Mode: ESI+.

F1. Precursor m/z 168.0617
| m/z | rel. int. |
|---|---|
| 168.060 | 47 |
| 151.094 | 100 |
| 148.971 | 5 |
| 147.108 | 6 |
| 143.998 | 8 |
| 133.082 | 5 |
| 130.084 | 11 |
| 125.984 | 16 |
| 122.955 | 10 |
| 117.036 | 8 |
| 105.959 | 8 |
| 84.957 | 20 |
Ion formula probably C6H11NNaO3+. This ion alone may not settle the call. Much of the strong signal is not assigned to this ion. Retention time: 45 s.

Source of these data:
Source: Homo sapiens
Mass spectrometer: maXis impact HD
Study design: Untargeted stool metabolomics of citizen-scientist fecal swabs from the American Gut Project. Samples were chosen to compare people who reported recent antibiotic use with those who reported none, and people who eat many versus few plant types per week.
Material: stool (fecal swab)
Method: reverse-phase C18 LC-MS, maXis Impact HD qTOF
Extract: 90% ethanol-water
Title: American Gut Phase 1 - Metabolomics
